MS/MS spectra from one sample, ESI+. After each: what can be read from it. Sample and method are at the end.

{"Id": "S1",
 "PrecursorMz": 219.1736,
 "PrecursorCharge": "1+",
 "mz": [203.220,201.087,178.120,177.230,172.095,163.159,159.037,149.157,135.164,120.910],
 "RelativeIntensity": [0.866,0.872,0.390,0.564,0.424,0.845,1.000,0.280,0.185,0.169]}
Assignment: Tentative composition C15H23O+. A better scan would help confirm this. Some main peaks are unassigned, so the spectrum may be mixed. RT = 8.4 min

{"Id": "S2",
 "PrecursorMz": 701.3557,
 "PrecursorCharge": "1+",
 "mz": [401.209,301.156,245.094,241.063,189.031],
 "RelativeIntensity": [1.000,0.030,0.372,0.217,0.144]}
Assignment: Tentative composition C35H59O10P2+. Confidence 0.75. RT = 8.4 min

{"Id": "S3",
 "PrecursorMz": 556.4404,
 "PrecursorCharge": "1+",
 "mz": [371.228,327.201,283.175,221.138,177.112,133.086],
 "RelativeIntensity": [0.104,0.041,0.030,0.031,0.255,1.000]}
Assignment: Tentatively Octaethylene glycol monododecyl ether, CCCCCCCCCCCCOCCOCCOCCOCCOCCOCCOCCOCCO or a related isomer (C28H58O9, [M+NH4]+). Likely class: Organooxygen compounds. Confidence 0.68. RT = 6.9 min.
Ranked candidates for C28H58O9 [M+NH4]+: Octaethylene glycol monododecyl ether, CCCCCCCCCCCCOCCOCCOCCOCCOCCOCCOCCOCCO: 68% | something else: 32%

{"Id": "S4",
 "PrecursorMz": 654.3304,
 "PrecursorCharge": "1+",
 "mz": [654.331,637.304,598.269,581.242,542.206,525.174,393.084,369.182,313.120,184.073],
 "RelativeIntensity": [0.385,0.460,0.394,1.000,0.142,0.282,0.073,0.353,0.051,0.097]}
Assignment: Mass differences fit NH3 to 637.304, C4H8 to 598.269. Tentative composition C33H54NO8P2+. A better scan would help confirm this. Confidence 0.73. RT = 7.8 min

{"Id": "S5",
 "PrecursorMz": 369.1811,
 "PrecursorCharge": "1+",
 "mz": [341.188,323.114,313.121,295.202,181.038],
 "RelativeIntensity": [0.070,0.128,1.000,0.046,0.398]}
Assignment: Mass differences fit C4H8 to 313.121. Tentative composition C21H25N2O4+. Confidence 0.73. RT = 4.6 min.
Ranked candidates for C21H24N2O4 [M+H]+: 3-butyl-6,7-dimethoxy-2-(3-methoxyphenyl)quinazolin-4-one, CCCCn1c(-c2cccc(OC)c2)nc2cc(OC)c(OC)cc2c1=O: 11% | something else: 89%

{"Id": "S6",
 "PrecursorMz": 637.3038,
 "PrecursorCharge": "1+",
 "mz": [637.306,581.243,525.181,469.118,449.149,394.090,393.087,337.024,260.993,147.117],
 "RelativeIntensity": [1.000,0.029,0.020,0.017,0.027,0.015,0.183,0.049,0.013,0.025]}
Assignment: Mass differences fit C4H8 to 581.243. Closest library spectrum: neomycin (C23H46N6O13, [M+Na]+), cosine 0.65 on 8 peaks; too weak to name it. RT = 9.6 min

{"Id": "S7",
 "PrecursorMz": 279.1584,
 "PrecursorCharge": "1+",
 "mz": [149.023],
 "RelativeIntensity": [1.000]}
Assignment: Tentatively Dibutyl phthalate, CCCCOC(=O)c1ccccc1C(=O)OCCCC or a related isomer (C16H22O4, [M+H]+). Confidence 0.52. RT = 4.2 min.
Ranked candidates for C16H22O4 [M+H]+: Dibutyl phthalate, CCCCOC(=O)c1ccccc1C(=O)OCCCC: 52% | Diisobutyl phthalate, CC(C)COC(=O)c1ccccc1C(=O)OCC(C)C: 7% | MEHP, CCCCC(CC)COC(=O)c1ccccc1C(=O)O: 5% | something else: 36%

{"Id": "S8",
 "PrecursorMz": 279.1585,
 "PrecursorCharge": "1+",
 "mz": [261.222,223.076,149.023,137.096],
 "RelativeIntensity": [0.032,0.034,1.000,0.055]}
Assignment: Tentatively Dibutyl phthalate, CCCCOC(=O)c1ccccc1C(=O)OCCCC or a related isomer (C16H22O4, [M+H]+). Confidence 0.51. RT = 4.8 min.
Ranked candidates for C16H22O4 [M+H]+: Dibutyl phthalate, CCCCOC(=O)c1ccccc1C(=O)OCCCC: 51% | Diisobutyl phthalate, CC(C)COC(=O)c1ccccc1C(=O)OCC(C)C: 7% | MEHP, CCCCC(CC)COC(=O)c1ccccc1C(=O)O: 5% | something else: 37%

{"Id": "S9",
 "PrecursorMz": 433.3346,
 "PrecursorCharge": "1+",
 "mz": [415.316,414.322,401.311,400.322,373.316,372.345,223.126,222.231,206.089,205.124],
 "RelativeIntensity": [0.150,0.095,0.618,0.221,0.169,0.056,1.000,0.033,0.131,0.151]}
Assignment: Mass differences fit CH4O to 401.311, C2H4O2 to 373.316. RT = 8.4 min

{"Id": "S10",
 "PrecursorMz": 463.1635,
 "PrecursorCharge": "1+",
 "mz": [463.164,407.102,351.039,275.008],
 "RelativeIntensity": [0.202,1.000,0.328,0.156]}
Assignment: Mass differences fit C4H8 to 407.102. Tentative formulas, best first: C21H27N4O6S+ (100% of fragment height). RT = 4.3 min

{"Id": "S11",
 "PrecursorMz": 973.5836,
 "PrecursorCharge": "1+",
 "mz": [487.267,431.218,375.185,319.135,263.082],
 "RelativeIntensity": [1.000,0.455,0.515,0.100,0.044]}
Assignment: Tentative composition C58H87O8P2+. A better scan would help confirm this. Confidence 0.80. RT = 6.1 min.
Ranked candidates for C29H43O4P [2M+H]+: CC(C)(C)c1cc2c(c(C(C)(C)C)c1)OP(=O)(O)Oc1c(cc(C(C)(C)C)cc1C(C)(C)C)C2: 30% | something else: 70%

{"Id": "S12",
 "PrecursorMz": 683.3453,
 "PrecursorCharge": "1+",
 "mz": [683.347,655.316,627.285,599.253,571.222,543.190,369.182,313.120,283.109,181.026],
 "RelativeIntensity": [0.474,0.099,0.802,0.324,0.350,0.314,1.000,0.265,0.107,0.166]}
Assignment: Mass differences fit C4H8 to 627.285. Tentative composition C35H57O9P2+. This ion alone may not settle the call. Confidence 0.72. RT = 8.6 min

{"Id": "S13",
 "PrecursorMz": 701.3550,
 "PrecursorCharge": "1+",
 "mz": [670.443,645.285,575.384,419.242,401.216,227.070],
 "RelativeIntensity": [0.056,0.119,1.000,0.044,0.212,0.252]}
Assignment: Tentative composition C35H59O10P2+. A better scan would help confirm this. Confidence 0.70. RT = 8.9 min

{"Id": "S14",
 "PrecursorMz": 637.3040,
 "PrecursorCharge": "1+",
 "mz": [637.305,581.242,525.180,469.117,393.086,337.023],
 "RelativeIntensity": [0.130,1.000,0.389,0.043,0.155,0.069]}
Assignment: Mass differences fit C4H8 to 581.242. Tentative composition C33H51O8P2+. This ion alone may not settle the call. Confidence 0.59. RT = 7.8 min

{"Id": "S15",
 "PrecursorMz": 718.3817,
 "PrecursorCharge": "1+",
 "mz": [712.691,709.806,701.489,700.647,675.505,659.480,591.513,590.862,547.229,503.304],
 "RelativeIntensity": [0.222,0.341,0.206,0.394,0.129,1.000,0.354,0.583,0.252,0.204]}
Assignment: Tentative composition C35H62NO10P2+. This ion alone may not settle the call. Some main peaks are unassigned, so the spectrum may be mixed. RT = 8.6 min

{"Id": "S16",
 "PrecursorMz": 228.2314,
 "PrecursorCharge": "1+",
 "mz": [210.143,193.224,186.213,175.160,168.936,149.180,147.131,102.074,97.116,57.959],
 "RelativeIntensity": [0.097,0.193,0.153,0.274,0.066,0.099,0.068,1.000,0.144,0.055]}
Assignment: Tentative composition C14H30NO+. A better scan would help confirm this. Some main peaks are unassigned, so the spectrum may be mixed. RT = 7.5 min

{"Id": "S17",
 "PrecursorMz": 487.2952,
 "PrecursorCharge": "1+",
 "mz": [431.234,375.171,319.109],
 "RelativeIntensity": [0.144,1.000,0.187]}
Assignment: Mass differences fit C4H8 to 431.234. [M+H]+ of C29H43O4P; best candidate, uncertain: CC(C)(C)c1cc2c(c(C(C)(C)C)c1)OP(=O)(O)Oc1c(cc(C(C)(C)C)cc1C(C)(C)C)C2. Confidence 0.54. RT = 5.5 min.
Ranked candidates for C29H43O4P [M+H]+: CC(C)(C)c1cc2c(c(C(C)(C)C)c1)OP(=O)(O)Oc1c(cc(C(C)(C)C)cc1C(C)(C)C)C2: 54% | CC(C)(C)c1ccc2c(C(C)(C)C)c1Cc1c(C(C)(C)C)ccc(c1C(C)(C)C)OP(=O)(O)O2: 4% | COP1(=O)Oc2c(cc(C(C)(C)C)cc2C(C)(C)C)-c2cc(C(C)(C)C)cc(C(C)(C)C)c2O1: 4% | CC(C)(C)c1cc2c(c(C(C)(C)C)c1)Cc1c(cc(C(C)(C)C)cc1C(C)(C)C)OP(=O)(O)O2: 4% | something else: 34%

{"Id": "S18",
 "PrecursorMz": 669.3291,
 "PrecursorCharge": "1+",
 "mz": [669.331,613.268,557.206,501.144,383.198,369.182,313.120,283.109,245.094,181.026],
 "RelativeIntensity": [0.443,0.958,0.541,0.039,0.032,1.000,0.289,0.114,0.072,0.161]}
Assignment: Mass differences fit C4H8 to 613.268. Tentative formulas, best first: C41H46N2NaO5+ (100% of fragment height). RT = 8.2 min

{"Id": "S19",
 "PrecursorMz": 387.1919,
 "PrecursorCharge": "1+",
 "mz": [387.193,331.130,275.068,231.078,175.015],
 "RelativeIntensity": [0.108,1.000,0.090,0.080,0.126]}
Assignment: Mass differences fit C4H8 to 331.130. Tentative composition C21H27N2O5+. This ion alone may not settle the call. Confidence 0.71. RT = 4.6 min

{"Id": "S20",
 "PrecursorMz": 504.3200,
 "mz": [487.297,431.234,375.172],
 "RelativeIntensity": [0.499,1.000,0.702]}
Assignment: Mass differences fit NH3 to 487.297. Tentative composition C29H47NO4P+. Confidence 0.59. RT = 5.3 min.
Ranked candidates for C29H43O4P [M+NH4]+: CC(C)(C)c1cc2c(c(C(C)(C)C)c1)OP(=O)(O)Oc1c(cc(C(C)(C)C)cc1C(C)(C)C)C2: 47% | something else: 53%

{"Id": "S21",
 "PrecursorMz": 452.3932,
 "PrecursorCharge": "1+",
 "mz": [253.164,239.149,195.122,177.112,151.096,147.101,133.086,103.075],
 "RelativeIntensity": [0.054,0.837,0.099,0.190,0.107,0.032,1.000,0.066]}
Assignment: Tentatively CCCCCCCCCCCCCCOCCOCCOCCOCCOCCO or a related isomer (C24H50O6, [M+NH4]+). Likely class: Organooxygen compounds. Confidence 0.56. RT = 8.7 min.
Ranked candidates for C24H50O6 [M+NH4]+: CCCCCCCCCCCCCCOCCOCCOCCOCCOCCO: 56% | something else: 44%

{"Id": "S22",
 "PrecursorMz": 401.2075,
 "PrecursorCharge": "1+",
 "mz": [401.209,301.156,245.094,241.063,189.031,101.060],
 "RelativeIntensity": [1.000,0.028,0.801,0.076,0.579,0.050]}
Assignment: Tentative formulas, best first: C22H29N2O5+ (100% of fragment height); C20H34O6P+ (100% of fragment height). RT = 8.5 min

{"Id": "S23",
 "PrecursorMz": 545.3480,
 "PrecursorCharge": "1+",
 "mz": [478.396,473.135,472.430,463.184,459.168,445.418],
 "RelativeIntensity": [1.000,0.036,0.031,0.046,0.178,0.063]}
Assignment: Tentative composition C31H50N2O4P+. This ion alone may not settle the call. Some main peaks are unassigned, so the spectrum may be mixed. RT = 5.5 min

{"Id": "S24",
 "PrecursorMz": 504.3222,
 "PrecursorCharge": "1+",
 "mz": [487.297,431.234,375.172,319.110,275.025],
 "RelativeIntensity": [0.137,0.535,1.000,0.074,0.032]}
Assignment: Mass differences fit NH3 to 487.297. [M+NH4]+ of C29H43O4P; best candidate, uncertain: CC(C)(C)c1cc2c(c(C(C)(C)C)c1)OP(=O)(O)Oc1c(cc(C(C)(C)C)cc1C(C)(C)C)C2. Confidence 0.62. RT = 6.3 min.
Ranked candidates for C29H43O4P [M+NH4]+: CC(C)(C)c1cc2c(c(C(C)(C)C)c1)OP(=O)(O)Oc1c(cc(C(C)(C)C)cc1C(C)(C)C)C2: 62% | something else: 38%

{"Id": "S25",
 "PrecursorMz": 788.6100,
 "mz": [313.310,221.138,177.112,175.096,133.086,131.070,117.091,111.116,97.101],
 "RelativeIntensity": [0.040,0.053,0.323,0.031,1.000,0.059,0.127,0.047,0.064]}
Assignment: Tentatively CCCCCCCCCCCCCCCCOCCOCCOCCOCCOCCOCCOCCOCCOCCOCCOCCOCCO or a related isomer (C40H82O13, [M+NH4]+). Likely class: Organooxygen compounds. Confidence 0.58. RT = 9.6 min.
Ranked candidates for C40H82O13 [M+NH4]+: CCCCCCCCCCCCCCCCOCCOCCOCCOCCOCCOCCOCCOCCOCCOCCOCCOCCO: 58% | CCCCCCCCC(CCCCCC)COCCOCCOCCOCCOCCOCCOCCOCCOCCOCCOCCOCCO: 4% | something else: 38%

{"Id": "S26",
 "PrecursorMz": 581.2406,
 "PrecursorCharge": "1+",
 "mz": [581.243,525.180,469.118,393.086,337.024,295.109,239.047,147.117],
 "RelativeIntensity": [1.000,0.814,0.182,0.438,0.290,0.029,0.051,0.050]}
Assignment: Mass differences fit C4H8 to 525.180. Tentative formulas, best first: C23H42NaO15+ (100% of fragment height). RT = 8.0 min

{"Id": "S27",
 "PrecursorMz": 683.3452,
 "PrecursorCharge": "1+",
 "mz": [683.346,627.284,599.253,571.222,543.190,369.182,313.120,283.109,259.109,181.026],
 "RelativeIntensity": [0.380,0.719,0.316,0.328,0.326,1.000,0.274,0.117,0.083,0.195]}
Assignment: Mass differences fit C4H8 to 627.284. Tentative composition C35H57O9P2+. This ion alone may not settle the call. Confidence 0.65. RT = 9.4 min

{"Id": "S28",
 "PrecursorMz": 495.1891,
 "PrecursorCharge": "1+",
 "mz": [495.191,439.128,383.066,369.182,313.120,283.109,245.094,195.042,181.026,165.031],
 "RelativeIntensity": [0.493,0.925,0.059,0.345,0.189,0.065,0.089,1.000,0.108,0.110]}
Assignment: Mass differences fit C4H8 to 439.128. Tentative formulas, best first: C21H37O9P2+ (100% of fragment height). RT = 4.5 min

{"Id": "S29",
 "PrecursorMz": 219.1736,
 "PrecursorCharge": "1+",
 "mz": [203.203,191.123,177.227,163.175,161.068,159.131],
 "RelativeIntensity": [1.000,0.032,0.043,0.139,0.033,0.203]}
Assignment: Tentative composition C15H23O+. A better scan would help confirm this. Some main peaks are unassigned, so the spectrum may be mixed. RT = 9.2 min

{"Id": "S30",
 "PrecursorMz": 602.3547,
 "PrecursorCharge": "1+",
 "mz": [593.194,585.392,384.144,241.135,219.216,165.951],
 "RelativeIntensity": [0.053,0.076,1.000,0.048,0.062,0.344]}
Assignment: [M+Na]+ of C34H49N3O5, probably Cn1c(=O)n(Cc2cc(C(C)(C)C)c(O)c(C(C)(C)C)c2)c(=O)n(Cc2cc(C(C)(C)C)c(O)c(C(C)(C)C)c2)c1=O. Likely class: Benzene and substituted derivatives. A better scan would help confirm this. Confidence 0.73. RT = 9.3 min.
Ranked candidates for C34H49N3O5 [M+Na]+: Cn1c(=O)n(Cc2cc(C(C)(C)C)c(O)c(C(C)(C)C)c2)c(=O)n(Cc2cc(C(C)(C)C)c(O)c(C(C)(C)C)c2)c1=O: 73% | something else: 27%

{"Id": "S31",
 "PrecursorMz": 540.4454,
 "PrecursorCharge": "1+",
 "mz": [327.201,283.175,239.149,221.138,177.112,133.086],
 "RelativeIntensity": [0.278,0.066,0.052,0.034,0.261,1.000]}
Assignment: Tentatively CCCCCCCCCCCCCCOCCOCCOCCOCCOCCOCCOCCO or a related isomer (C28H58O8, [M+NH4]+). Likely class: Organooxygen compounds. Confidence 0.51. RT = 8.3 min.
Ranked candidates for C28H58O8 [M+NH4]+: CCCCCCCCCCCCCCOCCOCCOCCOCCOCCOCCOCCO: 51% | CCCCCCCCCCCCC(C)OCCOCCOCCOCCOCCOCCOCCO (in silico): 3% | something else: 46%

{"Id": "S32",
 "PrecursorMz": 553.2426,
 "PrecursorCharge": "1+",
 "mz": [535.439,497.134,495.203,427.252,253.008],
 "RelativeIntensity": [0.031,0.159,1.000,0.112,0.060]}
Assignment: Tentative formulas, best first: C31H37O9+ (42% of fragment height). RT = 4.8 min

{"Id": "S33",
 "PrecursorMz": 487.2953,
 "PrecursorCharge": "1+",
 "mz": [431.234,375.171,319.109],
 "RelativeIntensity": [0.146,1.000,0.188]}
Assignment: Mass differences fit C4H8 to 431.234. [M+H]+ of C29H43O4P; best candidate, uncertain: CC(C)(C)c1cc2c(c(C(C)(C)C)c1)OP(=O)(O)Oc1c(cc(C(C)(C)C)cc1C(C)(C)C)C2. Likely class: Organic phosphoric acids and derivatives. Confidence 0.54. RT = 5.8 min.
Ranked candidates for C29H43O4P [M+H]+: CC(C)(C)c1cc2c(c(C(C)(C)C)c1)OP(=O)(O)Oc1c(cc(C(C)(C)C)cc1C(C)(C)C)C2: 54% | CC(C)(C)c1ccc2c(C(C)(C)C)c1Cc1c(C(C)(C)C)ccc(c1C(C)(C)C)OP(=O)(O)O2: 4% | COP1(=O)Oc2c(cc(C(C)(C)C)cc2C(C)(C)C)-c2cc(C(C)(C)C)cc(C(C)(C)C)c2O1: 4% | CC(C)(C)c1cc2c(c(C(C)(C)C)c1)Cc1c(cc(C(C)(C)C)cc1C(C)(C)C)OP(=O)(O)O2: 4% | something else: 34%

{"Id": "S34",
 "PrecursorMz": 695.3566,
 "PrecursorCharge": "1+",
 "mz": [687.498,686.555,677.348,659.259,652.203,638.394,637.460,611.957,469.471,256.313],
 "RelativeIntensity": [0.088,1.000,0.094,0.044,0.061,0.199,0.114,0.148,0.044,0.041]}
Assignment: Tentative composition C35H57N2O8P2+. This ion alone may not settle the call. Some main peaks are unassigned, so the spectrum may be mixed. RT = 7.9 min

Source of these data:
Source: Homo sapiens
Mass spectrometer: LTQ Velos ETD
Material: cerebrospinal fluid
Method: lipidomics LC-MS/MS positive mode
Clinical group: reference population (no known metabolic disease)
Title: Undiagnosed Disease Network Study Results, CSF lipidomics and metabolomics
